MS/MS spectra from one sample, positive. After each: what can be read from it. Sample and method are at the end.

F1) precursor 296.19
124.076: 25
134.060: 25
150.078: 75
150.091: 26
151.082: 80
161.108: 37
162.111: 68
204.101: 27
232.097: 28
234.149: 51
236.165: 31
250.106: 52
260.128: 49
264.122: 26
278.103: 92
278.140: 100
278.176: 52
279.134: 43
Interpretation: Reads as calcium adduct ion (CaC15H30NO2+). RT 3.0 min.

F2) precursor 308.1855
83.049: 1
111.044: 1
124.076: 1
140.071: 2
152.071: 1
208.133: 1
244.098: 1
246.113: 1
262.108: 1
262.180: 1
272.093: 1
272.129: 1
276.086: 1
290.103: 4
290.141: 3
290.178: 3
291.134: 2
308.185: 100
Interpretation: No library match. No formula scored well. By mass alone: 152.071 C8H10NO2+, 140.071 C7H10NO2+, 124.076 C7H10NO+, 111.044 C6H7O2+, 83.049 C5H7O+. RT 3.1 min.

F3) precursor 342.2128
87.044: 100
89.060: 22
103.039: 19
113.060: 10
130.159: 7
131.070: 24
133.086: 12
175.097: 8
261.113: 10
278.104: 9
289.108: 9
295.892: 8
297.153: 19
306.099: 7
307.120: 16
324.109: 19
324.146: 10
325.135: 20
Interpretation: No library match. No formula scored well. By mass alone: 133.086 C6H13O3+, 131.070 C6H11O3+, 130.159 C8H20N+, 113.060 C6H9O2+, 103.039 C4H7O3+, 89.060 C4H9O2+, 87.044 C4H7O2+. RT 3.0 min.

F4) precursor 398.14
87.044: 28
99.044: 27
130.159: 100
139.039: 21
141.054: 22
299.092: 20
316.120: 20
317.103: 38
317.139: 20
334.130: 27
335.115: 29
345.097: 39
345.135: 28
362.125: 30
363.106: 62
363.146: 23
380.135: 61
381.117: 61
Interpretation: Reads as metal adduct ion. RT 3.0 min.

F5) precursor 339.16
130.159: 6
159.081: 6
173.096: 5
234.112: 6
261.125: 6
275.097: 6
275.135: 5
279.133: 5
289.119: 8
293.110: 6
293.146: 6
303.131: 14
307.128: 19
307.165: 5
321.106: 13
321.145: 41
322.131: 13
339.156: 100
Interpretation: Reads as calcium adduct ion (CaC15H27N2O4+). RT 3.0 min.

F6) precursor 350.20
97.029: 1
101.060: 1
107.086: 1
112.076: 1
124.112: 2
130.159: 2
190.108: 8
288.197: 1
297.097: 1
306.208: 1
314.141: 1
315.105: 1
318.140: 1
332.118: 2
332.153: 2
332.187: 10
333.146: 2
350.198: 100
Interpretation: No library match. No formula scored well. By mass alone: 130.159 C8H20N+, 124.112 C8H14N+, 112.076 C6H10NO+, 107.086 C8H11+, 101.060 C5H9O2+, 97.029 C5H5O2+. RT 3.0 min.

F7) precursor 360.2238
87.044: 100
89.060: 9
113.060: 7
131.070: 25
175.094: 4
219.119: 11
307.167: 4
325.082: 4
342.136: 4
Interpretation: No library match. No formula scored well. By mass alone: 131.070 C6H11O3+, 113.060 C6H9O2+, 89.060 C4H9O2+, 87.044 C4H7O2+. RT 3.0 min.

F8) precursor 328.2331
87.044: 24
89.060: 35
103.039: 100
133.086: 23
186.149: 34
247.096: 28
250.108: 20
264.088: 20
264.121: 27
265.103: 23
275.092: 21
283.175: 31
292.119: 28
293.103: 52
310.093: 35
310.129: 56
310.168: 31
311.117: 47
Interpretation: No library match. No formula scored well. By mass alone: 103.039 C4H7O3+, 89.060 C4H9O2+, 87.044 C4H7O2+. RT 3.0 min.

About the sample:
Source given for the study: environmental samples
Mass spectrometer: Q Exactive
Study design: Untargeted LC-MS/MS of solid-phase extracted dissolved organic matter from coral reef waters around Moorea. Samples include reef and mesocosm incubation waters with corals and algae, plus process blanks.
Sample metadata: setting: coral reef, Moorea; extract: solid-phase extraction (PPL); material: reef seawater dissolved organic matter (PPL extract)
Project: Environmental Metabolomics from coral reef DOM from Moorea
